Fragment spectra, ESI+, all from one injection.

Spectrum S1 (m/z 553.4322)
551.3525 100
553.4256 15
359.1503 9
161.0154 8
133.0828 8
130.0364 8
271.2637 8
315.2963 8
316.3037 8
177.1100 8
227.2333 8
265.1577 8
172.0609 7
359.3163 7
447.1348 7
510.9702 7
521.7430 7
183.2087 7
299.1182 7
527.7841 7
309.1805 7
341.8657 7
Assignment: Tentative composition C29H61O9+. This ion alone may not settle the call. Much of the strong signal is not assigned to this ion. RT 6.4 min.

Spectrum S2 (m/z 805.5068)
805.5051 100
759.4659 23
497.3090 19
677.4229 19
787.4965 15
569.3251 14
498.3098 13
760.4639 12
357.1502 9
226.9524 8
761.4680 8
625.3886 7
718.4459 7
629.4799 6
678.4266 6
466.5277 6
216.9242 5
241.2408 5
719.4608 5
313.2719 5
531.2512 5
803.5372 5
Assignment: C43H74NaO12+; most likely C43H74O12 as [M+Na]+. No structure assigned. This scan alone may not settle the call. RT 9.8 min.
Assigned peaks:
- 313.2719: C19H37O3+
- 531.2512: C27H40NaO9+
- 759.4659: C41H68NaO11+
- 787.4965: C43H72NaO11+
- 805.5051: precursor

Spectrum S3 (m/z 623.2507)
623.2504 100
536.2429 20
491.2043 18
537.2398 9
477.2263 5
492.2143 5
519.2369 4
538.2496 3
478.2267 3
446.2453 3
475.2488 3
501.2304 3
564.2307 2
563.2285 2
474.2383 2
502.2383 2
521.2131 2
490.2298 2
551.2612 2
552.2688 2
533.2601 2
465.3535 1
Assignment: Tentative composition C35H35N4O7+. RT 8.2 min.
Candidates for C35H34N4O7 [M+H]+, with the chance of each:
- C=CC1=C(C)C2=NC1=CC1=NC(=CC3=NC4=C(C5=NC(=C2)C(C)C5CCC(=O)O)C(O)(C(=O)OC)OC(=O)C4=C3C)C(CC)=C1C (in silico), p=0.12
- not listed, p=0.88
Assigned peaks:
- 521.2131: C31H29N4O4+
- 533.2601: C33H33N4O3+
- 551.2612: C33H35N4O4+
- 563.2285: C33H31N4O5+
- 623.2504: precursor

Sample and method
Species: Cyanobacteria
MS platform: maXis
Preparation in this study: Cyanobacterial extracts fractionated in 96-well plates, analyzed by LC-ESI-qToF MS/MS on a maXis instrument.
Run details: method: LC-ESI-qToF MS/MS, maXis
Dataset: Cyanobacteria
